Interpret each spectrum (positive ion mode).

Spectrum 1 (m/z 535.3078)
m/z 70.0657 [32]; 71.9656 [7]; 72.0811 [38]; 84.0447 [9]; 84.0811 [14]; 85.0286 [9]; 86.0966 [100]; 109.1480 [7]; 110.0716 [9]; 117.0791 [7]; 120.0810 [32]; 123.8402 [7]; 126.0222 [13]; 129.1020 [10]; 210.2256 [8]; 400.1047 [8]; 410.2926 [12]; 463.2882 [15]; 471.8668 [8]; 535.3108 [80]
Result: Small ions: 120.0810 C8H10N+, 110.0716 C5H8N3+, 86.0966 C5H12N+, 85.0286 C4H5O2+, 84.0811 C5H10N+, 84.0447 C4H6NO+, 72.0811 C4H10N+, 70.0657 C4H8N+. Commonly read as 120.0810 (phenylalanine immonium), 86.0966 (leucine or isoleucine immonium), 70.0657 (proline immonium), though other structures fit. Retention 4.2 min.

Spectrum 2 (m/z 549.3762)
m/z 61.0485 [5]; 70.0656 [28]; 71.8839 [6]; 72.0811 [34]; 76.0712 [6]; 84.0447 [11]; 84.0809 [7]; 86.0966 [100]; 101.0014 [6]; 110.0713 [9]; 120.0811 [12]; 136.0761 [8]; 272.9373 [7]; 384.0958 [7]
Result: Small ions: 136.0761 C8H10NO+, 120.0811 C8H10N+, 110.0713 C5H8N3+, 86.0966 C5H12N+, 84.0809 C5H10N+, 84.0447 C4H6NO+, 72.0811 C4H10N+, 70.0656 C4H8N+. Commonly read as 86.0966 (leucine or isoleucine immonium), 70.0656 (proline immonium), though other structures fit. Retention 4.2 min.

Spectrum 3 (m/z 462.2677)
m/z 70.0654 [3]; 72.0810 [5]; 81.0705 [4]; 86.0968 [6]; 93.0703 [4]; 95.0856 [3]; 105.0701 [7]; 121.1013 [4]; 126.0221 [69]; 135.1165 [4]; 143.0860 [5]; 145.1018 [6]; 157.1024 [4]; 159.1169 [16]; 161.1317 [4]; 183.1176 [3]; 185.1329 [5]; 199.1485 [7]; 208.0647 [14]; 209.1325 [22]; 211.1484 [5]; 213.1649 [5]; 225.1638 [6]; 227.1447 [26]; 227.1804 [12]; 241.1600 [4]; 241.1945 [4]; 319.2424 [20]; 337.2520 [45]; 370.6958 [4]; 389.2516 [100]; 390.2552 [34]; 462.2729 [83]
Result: Small ions: 159.1169 C12H15+, 145.1018 C11H13+, 143.0860 C11H11+, 105.0701 C8H9+, 86.0968 C5H12N+, 72.0810 C4H10N+. Retention 4.2 min.

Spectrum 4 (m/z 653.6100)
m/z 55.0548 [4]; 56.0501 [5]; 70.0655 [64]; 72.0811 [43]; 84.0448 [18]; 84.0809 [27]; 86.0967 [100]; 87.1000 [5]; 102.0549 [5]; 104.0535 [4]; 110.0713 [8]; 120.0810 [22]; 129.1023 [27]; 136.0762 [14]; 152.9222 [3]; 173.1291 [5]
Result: Small ions: 136.0762 C8H10NO+, 120.0810 C8H10N+, 110.0713 C5H8N3+, 86.0967 C5H12N+, 84.0809 C5H10N+, 84.0448 C4H6NO+, 72.0811 C4H10N+, 70.0655 C4H8N+, 56.0501 C3H6N+. Commonly read as 120.0810 (phenylalanine immonium), 86.0967 (leucine or isoleucine immonium), 84.0809 (lysine or pipecolate immonium), though other structures fit. Retention 4.2 min.

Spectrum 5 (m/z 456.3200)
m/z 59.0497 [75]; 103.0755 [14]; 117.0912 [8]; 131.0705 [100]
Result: Formula candidates: C25H43N3NaO3+ (83% of fragment height). Small ions: 131.0705 C6H11O3+, 117.0912 C6H13O2+, 103.0755 C5H11O2+, 59.0497 C3H7O+. Retention 4.3 min.

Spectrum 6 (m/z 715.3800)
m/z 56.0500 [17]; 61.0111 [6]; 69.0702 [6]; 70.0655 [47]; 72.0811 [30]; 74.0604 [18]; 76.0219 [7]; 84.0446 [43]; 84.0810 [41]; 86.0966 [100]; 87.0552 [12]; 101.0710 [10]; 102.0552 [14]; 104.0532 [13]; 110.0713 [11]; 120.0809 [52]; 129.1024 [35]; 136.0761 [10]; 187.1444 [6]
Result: Small ions: 136.0761 C8H10NO+, 120.0809 C8H10N+, 110.0713 C5H8N3+, 102.0552 C4H8NO2+, 101.0710 C4H9N2O+, 87.0552 C3H7N2O+, 86.0966 C5H12N+, 84.0810 C5H10N+, 84.0446 C4H6NO+, 74.0604 C3H8NO+, 72.0811 C4H10N+, 70.0655 C4H8N+, 69.0702 C5H9+, 56.0500 C3H6N+. Commonly read as 120.0809 (phenylalanine immonium), 86.0966 (leucine or isoleucine immonium), 84.0810 (lysine or pipecolate immonium), though other structures fit. Retention 4.3 min.

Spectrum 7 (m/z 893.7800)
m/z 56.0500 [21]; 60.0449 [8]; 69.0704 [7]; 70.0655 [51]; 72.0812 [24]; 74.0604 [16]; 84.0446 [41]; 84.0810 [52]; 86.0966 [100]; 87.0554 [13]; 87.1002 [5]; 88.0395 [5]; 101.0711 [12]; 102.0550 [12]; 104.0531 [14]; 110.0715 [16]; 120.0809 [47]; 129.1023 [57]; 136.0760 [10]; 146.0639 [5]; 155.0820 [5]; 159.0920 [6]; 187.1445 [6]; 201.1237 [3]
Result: Small ions: 159.0920 C10H11N2+, 136.0760 C8H10NO+, 120.0809 C8H10N+, 110.0715 C5H8N3+, 102.0550 C4H8NO2+, 101.0711 C4H9N2O+, 88.0395 C3H6NO2+, 87.0554 C3H7N2O+, 86.0966 C5H12N+, 84.0810 C5H10N+, 84.0446 C4H6NO+, 74.0604 C3H8NO+, 72.0812 C4H10N+, 70.0655 C4H8N+, 69.0704 C5H9+, 60.0449 C2H6NO+, 56.0500 C3H6N+. Commonly read as 120.0809 (phenylalanine immonium), 110.0715 (histidine immonium), 86.0966 (leucine or isoleucine immonium), though other structures fit. Retention 4.3 min.

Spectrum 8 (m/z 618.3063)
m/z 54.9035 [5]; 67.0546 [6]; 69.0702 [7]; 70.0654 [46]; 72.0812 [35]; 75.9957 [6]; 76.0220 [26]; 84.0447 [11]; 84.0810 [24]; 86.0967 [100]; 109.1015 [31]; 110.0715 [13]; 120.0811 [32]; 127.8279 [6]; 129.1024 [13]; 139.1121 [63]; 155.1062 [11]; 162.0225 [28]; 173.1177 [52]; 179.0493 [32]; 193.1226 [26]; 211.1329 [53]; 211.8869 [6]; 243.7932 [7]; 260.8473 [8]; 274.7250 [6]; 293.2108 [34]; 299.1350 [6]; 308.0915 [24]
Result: Best ion formula, uncertain: C28H48N3O10S+. A better scan would help confirm this. Estimated probability 0.86. Retention 4.3 min.
Assigned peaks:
67.0546 C5H7+
69.0702 C5H9+
70.0654 C4H8N+
72.0812 C4H10N+
76.0220 C2H6NS+
84.0447 C4H6NO+
84.0810 C5H10N+
86.0967 C5H12N+
109.1015 C8H13+
110.0715 C5H8N3+
120.0811 C8H10N+
139.1121 C9H15O+
155.1062 C9H15O2+
162.0225 C5H8NO3S+
173.1177 C9H17O3+
193.1226 C12H17O2+
211.1329 C12H19O3+
293.2108 C18H29O3+
299.1350 C11H23O9+

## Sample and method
Species: Mus musculus
Acquired on: Q Exactive
Method: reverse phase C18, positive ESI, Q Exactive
Extract: methanol-water (1:1)
Material: colon
Study: ABX 3D Mouse Plates 1-16
Accession: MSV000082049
